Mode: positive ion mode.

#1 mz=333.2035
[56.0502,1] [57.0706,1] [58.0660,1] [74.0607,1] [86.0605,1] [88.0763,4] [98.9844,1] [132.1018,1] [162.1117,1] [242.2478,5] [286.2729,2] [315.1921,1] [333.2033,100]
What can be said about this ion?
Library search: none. No confident formula. Losses from the precursor: H2O to 315.1921. By mass alone: 132.1018 C6H14NO2+, 86.0605 C4H8NO+. Collision energy 27.5.

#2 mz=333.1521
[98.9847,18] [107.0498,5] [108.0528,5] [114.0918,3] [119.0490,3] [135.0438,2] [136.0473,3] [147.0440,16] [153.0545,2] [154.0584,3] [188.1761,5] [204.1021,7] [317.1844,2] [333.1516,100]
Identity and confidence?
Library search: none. No confident formula. By mass alone: 153.0545 C8H9O3+, 114.0918 C6H12NO+. Collision energy 27.5.

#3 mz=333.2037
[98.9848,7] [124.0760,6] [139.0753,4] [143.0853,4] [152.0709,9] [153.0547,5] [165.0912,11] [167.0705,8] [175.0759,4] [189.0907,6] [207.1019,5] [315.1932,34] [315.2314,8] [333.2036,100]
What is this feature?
Ion formula probably C18H30NaO4+. Collision energy 27.5.
Peaks:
  139.0753: C8H11O2+
  143.0853: C11H11+
  153.0547: C8H9O3+
  165.0912: C10H13O2+
  167.0705: C9H11O3+
  175.0759: C11H11O2+
  207.1019: C12H15O3+
  315.1932: C18H28NaO3+ loss of H2O
  333.2036: C18H30NaO4+ (precursor)

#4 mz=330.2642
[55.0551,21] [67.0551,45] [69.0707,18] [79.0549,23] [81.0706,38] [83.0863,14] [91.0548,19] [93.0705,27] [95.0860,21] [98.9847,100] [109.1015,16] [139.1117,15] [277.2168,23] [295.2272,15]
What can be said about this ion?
C18H36NO4+; most likely C18H32O4 as [M+NH4]+. No structure assigned. Collision energy 27.5.
Peaks:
  55.0551: C4H7+
  67.0551: C5H7+
  69.0707: C5H9+
  79.0549: C6H7+
  81.0706: C6H9+
  83.0863: C6H11+
  91.0548: C7H7+
  93.0705: C7H9+
  95.0860: C7H11+
  109.1015: C8H13+
  139.1117: C9H15O+
  277.2168: C18H29O2+ loss of 2 H2O + NH3
  295.2272: C18H31O3+ loss of H2O + NH3

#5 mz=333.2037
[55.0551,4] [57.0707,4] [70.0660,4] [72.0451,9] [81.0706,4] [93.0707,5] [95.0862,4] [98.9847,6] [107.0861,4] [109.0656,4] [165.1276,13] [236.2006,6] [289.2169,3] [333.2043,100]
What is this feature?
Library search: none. No confident formula. By mass alone: 165.1276 C11H17O+, 107.0861 C8H11+. Collision energy 27.5.

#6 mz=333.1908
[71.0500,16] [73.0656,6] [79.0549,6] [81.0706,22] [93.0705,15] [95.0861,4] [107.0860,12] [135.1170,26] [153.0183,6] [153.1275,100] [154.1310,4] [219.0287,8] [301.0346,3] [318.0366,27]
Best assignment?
C16H29O7+; most likely C16H28O7 as [M+H]+. No structure assigned. Collision energy 27.5.
Peaks:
  71.0500: C4H7O+
  73.0656: C4H9O+
  79.0549: C6H7+
  81.0706: C6H9+
  93.0705: C7H9+
  107.0860: C8H11+
  135.1170: C10H15+
  153.0183: C7H5O4+
  153.1275: C10H17O+

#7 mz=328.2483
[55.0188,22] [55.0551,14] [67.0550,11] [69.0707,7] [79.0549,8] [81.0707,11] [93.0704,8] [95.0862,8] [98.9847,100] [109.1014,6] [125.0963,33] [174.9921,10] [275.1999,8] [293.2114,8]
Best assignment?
Composition C18H34NO4+; not identified further. Much of the strong signal is not assigned to this ion. Collision energy 27.5.

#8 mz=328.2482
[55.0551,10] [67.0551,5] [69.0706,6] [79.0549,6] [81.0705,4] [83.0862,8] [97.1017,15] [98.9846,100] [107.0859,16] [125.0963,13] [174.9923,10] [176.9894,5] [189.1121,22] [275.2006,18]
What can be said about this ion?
Composition C18H34NO4+; not identified further. Much of the strong signal is not assigned to this ion. Collision energy 27.5.

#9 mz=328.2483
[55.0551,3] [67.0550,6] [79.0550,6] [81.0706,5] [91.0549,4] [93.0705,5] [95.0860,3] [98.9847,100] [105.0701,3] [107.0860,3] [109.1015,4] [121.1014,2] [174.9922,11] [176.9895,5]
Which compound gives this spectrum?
C18H34NO4+; most likely C18H30O4 as [M+NH4]+. No structure assigned. Much of the strong signal is not assigned to this ion. Collision energy 27.5.

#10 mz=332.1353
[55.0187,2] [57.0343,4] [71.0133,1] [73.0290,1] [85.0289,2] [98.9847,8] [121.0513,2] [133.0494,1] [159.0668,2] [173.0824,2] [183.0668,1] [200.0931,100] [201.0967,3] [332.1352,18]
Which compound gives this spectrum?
C15H18N5O4+; most likely C15H17N5O4 as [M+H]+. No structure assigned. Likely class: Purine nucleosides. Collision energy 27.5.
Chance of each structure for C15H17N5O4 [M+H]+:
  Nc1ncnc2c1c(-c1cc[nH]c1)cn2C1OC(CO)C(O)C1O 12%
  Nc1ncnc2c1c(-c1ccc[nH]1)cn2C1OC(CO)C(O)C1O 7%
  Cn1cccc1-c1ncnc2c1ncn2C1OC(CO)C(O)C1O 5%
  Nc1ncnc2c1c(C1=CCC=N1)cn2C1OC(CO)C(O)C1O 5%
  OCC1OC(n2cnc3ccc(Nc4ncc[nH]4)cc32)C(O)C1O (in silico) 4%
  something else 67%
Peaks:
  200.0931: C10H10N5+
  332.1352: C15H18N5O4+ (precursor)

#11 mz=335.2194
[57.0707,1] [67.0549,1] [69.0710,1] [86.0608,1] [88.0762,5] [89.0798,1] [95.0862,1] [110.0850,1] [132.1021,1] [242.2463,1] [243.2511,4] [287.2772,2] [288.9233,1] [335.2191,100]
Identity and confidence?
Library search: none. No confident formula. By mass alone: 132.1021 C6H14NO2+, 88.0762 C4H10NO+. Collision energy 27.5.

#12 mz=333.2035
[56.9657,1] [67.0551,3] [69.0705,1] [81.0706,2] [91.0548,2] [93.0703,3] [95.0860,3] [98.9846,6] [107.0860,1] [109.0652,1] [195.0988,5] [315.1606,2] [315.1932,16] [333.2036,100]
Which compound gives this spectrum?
Ion formula probably C18H30NaO4+. Collision energy 27.5.
Peaks:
  67.0551: C5H7+
  69.0705: C5H9+
  81.0706: C6H9+
  91.0548: C7H7+
  93.0703: C7H9+
  95.0860: C7H11+
  107.0860: C8H11+
  109.0652: C7H9O+
  195.0988: C9H16NaO3+
  315.1932: C18H28NaO3+ loss of H2O
  333.2036: C18H30NaO4+ (precursor)

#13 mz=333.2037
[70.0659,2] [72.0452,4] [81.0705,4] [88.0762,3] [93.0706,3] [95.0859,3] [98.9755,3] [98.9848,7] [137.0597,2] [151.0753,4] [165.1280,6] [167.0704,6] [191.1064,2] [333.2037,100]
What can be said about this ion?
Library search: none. No confident formula. By mass alone: 167.0704 C9H11O3+, 165.1280 C11H17O+, 95.0859 C7H11+, 88.0762 C4H10NO+. Collision energy 27.5.

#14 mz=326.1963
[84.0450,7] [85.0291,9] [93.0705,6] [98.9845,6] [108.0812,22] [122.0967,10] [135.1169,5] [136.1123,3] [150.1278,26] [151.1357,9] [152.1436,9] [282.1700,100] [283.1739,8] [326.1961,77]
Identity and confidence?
Ion formula probably C17H28NO5+. This spectrum alone may not be enough to confirm it. Collision energy 27.5.
Peaks:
  84.0450: C4H6NO+
  85.0291: C4H5O2+
  93.0705: C7H9+
  108.0812: C7H10N+
  122.0967: C8H12N+
  135.1169: C10H15+
  150.1278: C10H16N+
  152.1436: C10H18N+
  282.1700: C15H24NO4+ loss of C2H4O
  326.1961: C17H28NO5+ (precursor)

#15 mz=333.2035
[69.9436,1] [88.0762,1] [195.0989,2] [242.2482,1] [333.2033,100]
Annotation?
Ion formula probably C18H30NaO4+. Collision energy 27.5.

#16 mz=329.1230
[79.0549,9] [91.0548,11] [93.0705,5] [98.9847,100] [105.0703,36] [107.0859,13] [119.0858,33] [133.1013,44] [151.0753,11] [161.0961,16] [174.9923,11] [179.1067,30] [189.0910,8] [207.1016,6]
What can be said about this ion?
Composition C15H21O8+; not identified further. Collision energy 27.5.
Peaks:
  79.0549: C6H7+
  91.0548: C7H7+
  93.0705: C7H9+
  105.0703: C8H9+
  107.0859: C8H11+
  119.0858: C9H11+
  133.1013: C10H13+
  151.0753: C9H11O2+
  161.0961: C11H13O+
  179.1067: C11H15O2+
  189.0910: C12H13O2+
  207.1016: C12H15O3+

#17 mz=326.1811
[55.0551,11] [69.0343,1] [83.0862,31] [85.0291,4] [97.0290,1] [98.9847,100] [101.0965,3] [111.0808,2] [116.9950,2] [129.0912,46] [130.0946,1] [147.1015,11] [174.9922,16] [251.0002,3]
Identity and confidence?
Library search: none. No confident formula. By mass alone: 147.1015 C7H15O3+, 129.0912 C7H13O2+. Collision energy 27.5.

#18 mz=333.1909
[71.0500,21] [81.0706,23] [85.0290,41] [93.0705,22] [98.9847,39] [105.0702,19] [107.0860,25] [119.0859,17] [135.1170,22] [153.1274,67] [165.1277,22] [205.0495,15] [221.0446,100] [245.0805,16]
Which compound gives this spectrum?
C16H29O7+; most likely C16H28O7 as [M+H]+. No structure assigned. Collision energy 27.5.
Peaks:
  71.0500: C4H7O+
  81.0706: C6H9+
  85.0290: C4H5O2+
  93.0705: C7H9+
  105.0702: C8H9+
  107.0860: C8H11+
  119.0859: C9H11+
  135.1170: C10H15+
  153.1274: C10H17O+
  165.1277: C11H17O+

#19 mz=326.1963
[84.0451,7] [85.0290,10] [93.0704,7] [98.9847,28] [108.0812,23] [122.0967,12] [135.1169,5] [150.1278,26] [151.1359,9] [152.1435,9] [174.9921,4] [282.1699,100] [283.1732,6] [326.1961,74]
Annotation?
Ion formula probably C17H28NO5+. This spectrum alone may not be enough to confirm it. Collision energy 27.5.
Peaks:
  84.0451: C4H6NO+
  85.0290: C4H5O2+
  93.0704: C7H9+
  108.0812: C7H10N+
  122.0967: C8H12N+
  135.1169: C10H15+
  150.1278: C10H16N+
  152.1435: C10H18N+
  282.1699: C15H24NO4+ loss of C2H4O
  326.1961: C17H28NO5+ (precursor)

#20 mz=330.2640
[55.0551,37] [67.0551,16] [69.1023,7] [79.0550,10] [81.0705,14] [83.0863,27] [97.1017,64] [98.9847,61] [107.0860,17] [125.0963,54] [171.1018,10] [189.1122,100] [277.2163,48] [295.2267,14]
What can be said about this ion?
C18H36NO4+; most likely C18H32O4 as [M+NH4]+. No structure assigned. Likely class: Fatty Acyls. Collision energy 27.5.
Chance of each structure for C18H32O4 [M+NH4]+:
  9-[(Z)-non-2-enoxy]-9-oxononanoic acid, CCCCCCC=CCOC(=O)CCCCCCCC(=O)O 49%
  something else 51%
Peaks:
  55.0551: C4H7+
  67.0551: C5H7+
  79.0550: C6H7+
  81.0705: C6H9+
  83.0863: C6H11+
  97.1017: C7H13+
  107.0860: C8H11+
  125.0963: C8H13O+
  171.1018: C9H15O3+
  189.1122: C9H17O4+
  277.2163: C18H29O2+ loss of 2 H2O + NH3
  295.2267: C18H31O3+ loss of H2O + NH3

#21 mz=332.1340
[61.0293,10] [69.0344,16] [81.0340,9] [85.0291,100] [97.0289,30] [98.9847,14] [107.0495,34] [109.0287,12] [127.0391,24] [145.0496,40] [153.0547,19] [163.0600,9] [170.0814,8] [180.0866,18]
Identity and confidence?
[M+NH4]+ of C14H18O8; a weak lead is O=C(O)Cc1ccc(OC2OC(CO)C(O)C(O)C2O)cc1 or something close to it. Likely class: Organooxygen compounds. Collision energy 27.5.
Chance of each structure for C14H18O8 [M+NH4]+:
  O=C(O)Cc1ccc(OC2OC(CO)C(O)C(O)C2O)cc1 25%
  O=C(Cc1ccc(O)cc1)OC1OC(CO)C(O)C(O)C1O (in silico) 5%
  2-Hydroxyphenylacetic acid O-b-glucoside, O=C(O)Cc1ccccc1OC1OC(CO)C(O)C(O)C1O 4%
  Mandelic acid O-Glucopyranoside, O=C(O)C(OC1OC(CO)C(O)C(O)C1O)c1ccccc1 4%
  something else 62%
Peaks:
  61.0293: C2H5O2+
  69.0344: C4H5O+
  81.0340: C5H5O+
  85.0291: C4H5O2+
  97.0289: C5H5O2+
  107.0495: C7H7O+
  109.0287: C6H5O2+
  127.0391: C6H7O3+
  145.0496: C6H9O4+
  153.0547: C8H9O3+
  163.0600: C6H11O5+
  170.0814: C8H12NO3+
  180.0866: C6H14NO5+

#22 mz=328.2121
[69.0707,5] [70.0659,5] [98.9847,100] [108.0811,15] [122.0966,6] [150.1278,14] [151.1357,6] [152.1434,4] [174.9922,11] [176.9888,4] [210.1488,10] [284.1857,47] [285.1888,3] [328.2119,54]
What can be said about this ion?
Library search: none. No confident formula. By mass alone: 150.1278 C10H16N+, 122.0966 C8H12N+, 108.0811 C7H10N+. Collision energy 27.5.

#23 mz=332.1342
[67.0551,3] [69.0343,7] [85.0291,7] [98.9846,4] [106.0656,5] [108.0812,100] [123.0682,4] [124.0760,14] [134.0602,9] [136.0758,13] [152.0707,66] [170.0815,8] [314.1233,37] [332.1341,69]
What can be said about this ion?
[M+H]+ of C14H21NO8; a weak lead is Pyridoxine + O-Hex, Cc1ncc(COC2OC(CO)C(O)C(O)C2O)c(CO)c1O or something close to it. Likely class: Pyridines and derivatives. Collision energy 27.5.
Chance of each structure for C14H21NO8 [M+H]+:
  Pyridoxine + O-Hex, Cc1ncc(COC2OC(CO)C(O)C(O)C2O)c(CO)c1O 24%
  Cc1ncc(COCC2OC(O)C(O)C(O)C2O)c(CO)c1O 6%
  Cc1ncc(COC2(CO)OC(CO)C(O)C2O)c(CO)c1O 4%
  something else 66%
Peaks:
  69.0343: C4H5O+
  85.0291: C4H5O2+
  106.0656: C7H8N+
  108.0812: C7H10N+
  124.0760: C7H10NO+
  134.0602: C8H8NO+
  136.0758: C8H10NO+
  152.0707: C8H10NO2+
  170.0815: C8H12NO3+
  314.1233: C14H20NO7+ loss of H2O
  332.1341: C14H22NO8+ (precursor)

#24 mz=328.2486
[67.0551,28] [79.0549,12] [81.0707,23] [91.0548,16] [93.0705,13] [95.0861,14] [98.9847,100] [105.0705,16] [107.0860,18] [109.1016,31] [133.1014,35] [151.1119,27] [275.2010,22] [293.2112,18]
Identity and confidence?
C18H34NO4+; most likely C18H30O4 as [M+NH4]+. No structure assigned. Collision energy 27.5.
Peaks:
  67.0551: C5H7+
  79.0549: C6H7+
  81.0707: C6H9+
  91.0548: C7H7+
  93.0705: C7H9+
  95.0861: C7H11+
  105.0705: C8H9+
  107.0860: C8H11+
  109.1016: C8H13+
  133.1014: C10H13+
  151.1119: C10H15O+
  275.2010: C18H27O2+ loss of 2 H2O + NH3
  293.2112: C18H29O3+ loss of H2O + NH3

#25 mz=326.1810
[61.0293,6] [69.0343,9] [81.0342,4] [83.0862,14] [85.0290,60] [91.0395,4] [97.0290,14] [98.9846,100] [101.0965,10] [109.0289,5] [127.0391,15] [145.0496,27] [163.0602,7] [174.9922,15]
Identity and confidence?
C13H28NO8+; most likely C13H24O8 as [M+NH4]+. No structure assigned. Collision energy 27.5.
Peaks:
  61.0293: C2H5O2+
  69.0343: C4H5O+
  83.0862: C6H11+
  85.0290: C4H5O2+
  97.0290: C5H5O2+
  101.0965: C6H13O+
  109.0289: C6H5O2+
  127.0391: C6H7O3+
  145.0496: C6H9O4+
  163.0602: C6H11O5+

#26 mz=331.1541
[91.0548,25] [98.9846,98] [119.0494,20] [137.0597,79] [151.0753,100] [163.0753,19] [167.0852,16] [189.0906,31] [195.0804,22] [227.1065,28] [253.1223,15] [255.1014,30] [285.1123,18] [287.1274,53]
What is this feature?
C19H23O5+; most likely C19H22O5 as [M+H]+. No structure assigned. Collision energy 27.5.
Peaks:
  91.0548: C7H7+
  119.0494: C8H7O+
  137.0597: C8H9O2+
  151.0753: C9H11O2+
  163.0753: C10H11O2+
  167.0852: C13H11+
  189.0906: C12H13O2+
  195.0804: C14H11O+
  227.1065: C15H15O2+
  253.1223: C17H17O2+ loss of C2H6O3
  255.1014: C16H15O3+ loss of C3H8O2
  285.1123: C17H17O4+ loss of C2H6O
  287.1274: C17H19O4+ loss of C2H4O

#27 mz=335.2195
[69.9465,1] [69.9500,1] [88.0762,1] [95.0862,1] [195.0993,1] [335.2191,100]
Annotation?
Ion formula probably C18H32NaO4+. Collision energy 27.5.

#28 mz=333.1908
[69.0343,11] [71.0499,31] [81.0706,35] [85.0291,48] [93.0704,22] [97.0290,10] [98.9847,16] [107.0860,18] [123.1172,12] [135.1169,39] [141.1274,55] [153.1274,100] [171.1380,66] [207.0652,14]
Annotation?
C16H29O7+; most likely C16H28O7 as [M+H]+. No structure assigned. Collision energy 27.5.
Peaks:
  69.0343: C4H5O+
  71.0499: C4H7O+
  81.0706: C6H9+
  85.0291: C4H5O2+
  93.0704: C7H9+
  97.0290: C5H5O2+
  107.0860: C8H11+
  123.1172: C9H15+
  135.1169: C10H15+
  141.1274: C9H17O+
  153.1274: C10H17O+
  171.1380: C10H19O2+

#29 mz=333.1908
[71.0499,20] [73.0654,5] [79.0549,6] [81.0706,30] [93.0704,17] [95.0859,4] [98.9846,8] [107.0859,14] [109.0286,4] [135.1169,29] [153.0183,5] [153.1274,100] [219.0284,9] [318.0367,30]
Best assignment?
C16H29O7+; most likely C16H28O7 as [M+H]+. No structure assigned. Collision energy 27.5.
Peaks:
  71.0499: C4H7O+
  73.0654: C4H9O+
  79.0549: C6H7+
  81.0706: C6H9+
  93.0704: C7H9+
  107.0859: C8H11+
  135.1169: C10H15+
  153.0183: C7H5O4+
  153.1274: C10H17O+

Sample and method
Organism listed for the study: Ardisia japonica
Instrument: Q Exactive
Study: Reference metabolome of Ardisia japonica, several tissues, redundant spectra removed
